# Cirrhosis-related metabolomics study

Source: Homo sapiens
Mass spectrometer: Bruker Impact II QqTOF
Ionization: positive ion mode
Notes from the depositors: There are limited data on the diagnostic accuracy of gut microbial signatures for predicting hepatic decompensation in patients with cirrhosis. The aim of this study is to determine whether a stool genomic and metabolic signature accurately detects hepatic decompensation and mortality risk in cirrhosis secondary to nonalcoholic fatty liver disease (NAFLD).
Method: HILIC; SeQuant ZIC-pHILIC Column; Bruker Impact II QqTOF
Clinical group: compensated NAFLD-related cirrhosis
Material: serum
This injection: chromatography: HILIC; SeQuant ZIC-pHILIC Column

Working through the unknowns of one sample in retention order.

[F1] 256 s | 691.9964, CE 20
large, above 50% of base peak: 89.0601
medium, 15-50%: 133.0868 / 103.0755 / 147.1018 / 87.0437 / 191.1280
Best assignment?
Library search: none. No formula scored well. Low-mass fragments fit 89.0601 C4H9O2+, 87.0437 C4H7O2+. Often a marker: 89.0601 (polyethylene glycol unit); isomers are possible. The spectrum may be mixed.

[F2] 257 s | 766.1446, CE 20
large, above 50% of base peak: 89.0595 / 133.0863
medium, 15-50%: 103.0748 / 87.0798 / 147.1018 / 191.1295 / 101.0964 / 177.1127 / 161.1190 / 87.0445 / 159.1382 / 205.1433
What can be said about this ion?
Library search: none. No formula scored well. Low-mass fragments fit 89.0595 C4H9O2+, 87.0445 C4H7O2+. Often a marker: 89.0595 (polyethylene glycol unit); isomers are possible.

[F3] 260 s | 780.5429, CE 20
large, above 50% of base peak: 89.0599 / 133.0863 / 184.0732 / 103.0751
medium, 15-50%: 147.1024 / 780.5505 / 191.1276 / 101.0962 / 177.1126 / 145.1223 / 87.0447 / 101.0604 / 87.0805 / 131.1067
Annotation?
Probably PC 34:2, C42H80NO8P, as [M+Na]+. Another ion of the same compound would help confirm this. The spectrum may be mixed.
Assigned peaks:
780.5505 precursor
191.1276 C9H19O4+
147.1024 C7H15O3+
145.1223 C8H17O2+
131.1067 C7H15O2+
103.0751 C5H11O2+
101.0962 C6H13O+
101.0604 C5H9O2+
87.0805 C5H11O+
87.0447 C4H7O2+

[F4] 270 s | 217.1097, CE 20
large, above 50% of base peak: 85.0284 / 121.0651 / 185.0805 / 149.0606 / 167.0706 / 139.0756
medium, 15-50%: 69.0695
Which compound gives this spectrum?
Ion C10H17O5+, likely [M+H]+ of C10H16O5; structure open. This scan alone may not settle the call.
Assigned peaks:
185.0805 C9H13O4+ (loss of CH4O)
167.0706 C9H11O3+ (loss of CH6O2)
149.0606 C9H9O2+ (loss of CH8O3)
139.0756 C8H11O2+ (loss of C2H6O3)
121.0651 C8H9O+ (loss of C2H8O4)
85.0284 C4H5O2+ (loss of C6H12O3)
69.0695 C5H9+ (loss of C5H8O5)

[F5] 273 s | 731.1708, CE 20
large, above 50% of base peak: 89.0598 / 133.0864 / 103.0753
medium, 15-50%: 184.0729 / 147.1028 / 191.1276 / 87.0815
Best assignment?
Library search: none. Formula candidates: C30H35O21+ (100% of fragment height). Low-mass fragments fit 89.0598 C4H9O2+. Often a marker: 89.0598 (polyethylene glycol unit); isomers are possible. The spectrum may be mixed.

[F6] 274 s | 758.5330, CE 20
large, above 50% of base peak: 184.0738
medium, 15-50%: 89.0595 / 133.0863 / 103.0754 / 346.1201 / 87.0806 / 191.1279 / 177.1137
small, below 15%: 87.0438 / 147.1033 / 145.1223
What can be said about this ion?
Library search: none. Formula candidates: C41H77NO9P+ (100% of fragment height). Low-mass fragments fit 89.0595 C4H9O2+, 87.0438 C4H7O2+. Often a marker: 89.0595 (polyethylene glycol unit); isomers are possible.

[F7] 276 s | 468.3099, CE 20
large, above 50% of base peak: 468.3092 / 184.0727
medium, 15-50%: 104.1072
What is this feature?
Composition C22H47NO7P+; not identified further. Class: Glycerophospholipids.
Assigned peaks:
468.3092 precursor
184.0727 C5H15NO4P+
104.1072 C5H14NO+

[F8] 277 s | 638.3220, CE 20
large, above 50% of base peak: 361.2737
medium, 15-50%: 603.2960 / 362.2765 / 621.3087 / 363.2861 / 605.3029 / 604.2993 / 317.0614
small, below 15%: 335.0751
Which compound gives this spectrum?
Tentatively the lipid LPI 20:4 (C29H49O12P, [M+NH4]+). This scan alone may not settle the call.
Assigned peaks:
621.3087 C29H50O12P+ (loss of NH3)
603.2960 C29H48O11P+ (loss of H2O + NH3)
361.2737 C23H37O3+

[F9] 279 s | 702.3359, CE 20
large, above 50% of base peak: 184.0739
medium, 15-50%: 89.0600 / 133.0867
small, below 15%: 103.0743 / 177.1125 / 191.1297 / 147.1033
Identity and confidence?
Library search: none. Formula candidates: C33H52NO15+ (100% of fragment height). Low-mass fragments fit 89.0600 C4H9O2+. Often a marker: 89.0600 (polyethylene glycol unit); isomers are possible. The spectrum may be mixed.

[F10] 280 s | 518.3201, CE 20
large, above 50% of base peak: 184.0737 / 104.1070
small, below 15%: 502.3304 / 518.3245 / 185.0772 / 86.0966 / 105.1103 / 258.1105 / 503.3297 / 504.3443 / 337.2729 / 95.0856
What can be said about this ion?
Ion C26H49NO7P+, likely [M+H]+ of C26H48NO7P; structure open. Class: Glycerophospholipids.
Assigned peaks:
518.3245 precursor
184.0737 C5H15NO4P+
104.1070 C5H14NO+
86.0966 C5H12N+

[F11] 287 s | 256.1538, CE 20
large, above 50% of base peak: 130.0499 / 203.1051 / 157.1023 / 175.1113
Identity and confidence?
Tentative composition C13H22NO4+. The call may need more than this one scan.
Assigned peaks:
203.1051 C13H15O2+ (loss of 2 H2O + NH3)
175.1113 C12H15O+ (loss of CH7NO3)
157.1023 C12H13+ (loss of CH9NO4)

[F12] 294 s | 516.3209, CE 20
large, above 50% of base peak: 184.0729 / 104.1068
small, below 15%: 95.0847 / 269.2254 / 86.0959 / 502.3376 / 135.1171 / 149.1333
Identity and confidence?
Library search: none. Formula candidates: C24H52ClNO6P+ (92% of fragment height). Low-mass fragments fit 104.1068 C5H14NO+, 86.0959 C5H12N+. Often a marker: 104.1068 (choline); isomers are possible.

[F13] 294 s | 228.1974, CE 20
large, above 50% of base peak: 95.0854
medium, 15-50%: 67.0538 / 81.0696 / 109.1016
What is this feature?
Composition C13H26NO2+; not identified further. This scan alone may not settle the call.
Assigned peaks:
109.1016 C8H13+ (loss of C5H13NO2)
95.0854 C7H11+ (loss of C6H15NO2)
81.0696 C6H9+ (loss of C7H17NO2)
67.0538 C5H7+ (loss of C8H19NO2)

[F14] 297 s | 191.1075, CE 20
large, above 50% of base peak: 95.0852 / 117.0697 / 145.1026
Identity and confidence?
Composition C12H15O2+; not identified further.
Assigned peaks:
145.1026 C11H13+ (loss of CH2O2)
117.0697 C9H9+ (loss of C3H6O2)
95.0852 C7H11+ (loss of C5H4O2)
Structure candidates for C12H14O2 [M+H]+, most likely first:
2-(5,6,7,8-tetrahydronaphthalen-1-yl)acetic acid, O=C(O)Cc1cccc2c1CCCC2 0.11
other 0.89

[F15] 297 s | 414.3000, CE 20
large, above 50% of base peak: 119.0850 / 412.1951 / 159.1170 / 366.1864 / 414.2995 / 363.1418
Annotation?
Tentative composition C26H40NO3+. Possibly formed in the source.

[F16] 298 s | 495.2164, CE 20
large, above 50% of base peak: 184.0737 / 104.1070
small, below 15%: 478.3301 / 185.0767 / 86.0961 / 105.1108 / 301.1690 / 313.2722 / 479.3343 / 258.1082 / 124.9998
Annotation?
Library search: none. No formula scored well. Low-mass fragments fit 104.1070 C5H14NO+, 86.0961 C5H12N+. Often a marker: 104.1070 (choline); isomers are possible.

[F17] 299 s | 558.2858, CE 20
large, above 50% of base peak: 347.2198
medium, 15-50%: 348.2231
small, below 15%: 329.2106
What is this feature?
Ion C27H44NO11+, likely [M+NH4]+ of C27H40O11; structure open. This scan alone may not settle the call.
Assigned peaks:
347.2198 C21H31O4+
329.2106 C21H29O3+

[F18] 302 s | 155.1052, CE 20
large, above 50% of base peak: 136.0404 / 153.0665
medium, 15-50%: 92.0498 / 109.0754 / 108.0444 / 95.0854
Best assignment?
Tentative composition C9H15O2+. Another ion of the same compound would help confirm this. Much of the strong signal is not assigned to this ion.

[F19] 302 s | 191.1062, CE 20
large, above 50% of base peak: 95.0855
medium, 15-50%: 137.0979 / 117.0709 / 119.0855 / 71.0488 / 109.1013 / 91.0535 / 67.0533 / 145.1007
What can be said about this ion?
Tentative composition C12H15O2+. The spectrum may be mixed.
Assigned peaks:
145.1007 C11H13+ (loss of CH2O2)
137.0979 C9H13O+ (loss of C3H2O)
119.0855 C9H11+ (loss of C3H4O2)
117.0709 C9H9+ (loss of C3H6O2)
109.1013 C8H13+ (loss of C4H2O2)
95.0855 C7H11+ (loss of C5H4O2)
91.0535 C7H7+ (loss of C5H8O2)
71.0488 C4H7O+ (loss of C8H8O)
67.0533 C5H7+ (loss of C7H8O2)

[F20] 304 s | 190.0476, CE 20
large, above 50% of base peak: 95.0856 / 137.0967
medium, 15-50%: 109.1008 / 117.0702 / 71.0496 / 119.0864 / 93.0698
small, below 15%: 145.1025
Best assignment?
Composition C10H8NO3+; not identified further. This scan alone may not settle the call. Much of the strong signal is not assigned to this ion.

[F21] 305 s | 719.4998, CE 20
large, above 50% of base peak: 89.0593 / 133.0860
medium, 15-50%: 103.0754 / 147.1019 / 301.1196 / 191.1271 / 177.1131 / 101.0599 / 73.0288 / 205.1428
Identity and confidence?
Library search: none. No formula scored well. Low-mass fragments fit 89.0593 C4H9O2+, 73.0288 C3H5O2+. Often a marker: 89.0593 (polyethylene glycol unit); isomers are possible. The spectrum may be mixed.

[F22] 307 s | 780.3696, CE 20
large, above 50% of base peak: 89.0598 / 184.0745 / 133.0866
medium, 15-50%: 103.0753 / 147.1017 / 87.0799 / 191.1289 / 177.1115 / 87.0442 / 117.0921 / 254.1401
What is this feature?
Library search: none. No formula scored well. Low-mass fragments fit 89.0598 C4H9O2+, 87.0442 C4H7O2+. Often a marker: 89.0598 (polyethylene glycol unit); isomers are possible. The spectrum may be mixed.

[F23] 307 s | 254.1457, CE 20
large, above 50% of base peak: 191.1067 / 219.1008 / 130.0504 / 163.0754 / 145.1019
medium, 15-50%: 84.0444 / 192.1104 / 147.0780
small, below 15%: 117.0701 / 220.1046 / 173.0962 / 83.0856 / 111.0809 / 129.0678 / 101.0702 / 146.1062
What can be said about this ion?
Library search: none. No formula scored well. Low-mass fragments fit 101.0702 C4H9N2O+, 83.0856 C6H11+.

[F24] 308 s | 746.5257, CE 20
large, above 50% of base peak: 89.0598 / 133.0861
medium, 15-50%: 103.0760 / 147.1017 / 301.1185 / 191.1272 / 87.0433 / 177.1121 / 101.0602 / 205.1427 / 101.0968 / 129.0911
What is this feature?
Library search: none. Formula candidates: C43H72NO9+ (100% of fragment height). Low-mass fragments fit 89.0598 C4H9O2+, 87.0433 C4H7O2+. Often a marker: 89.0598 (polyethylene glycol unit); isomers are possible. The spectrum may be mixed.

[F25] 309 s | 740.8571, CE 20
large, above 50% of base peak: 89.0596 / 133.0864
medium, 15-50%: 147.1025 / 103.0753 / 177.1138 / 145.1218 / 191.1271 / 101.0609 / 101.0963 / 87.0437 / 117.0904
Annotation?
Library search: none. No formula scored well. Low-mass fragments fit 89.0596 C4H9O2+, 87.0437 C4H7O2+. Often a marker: 89.0596 (polyethylene glycol unit); isomers are possible. The spectrum may be mixed.
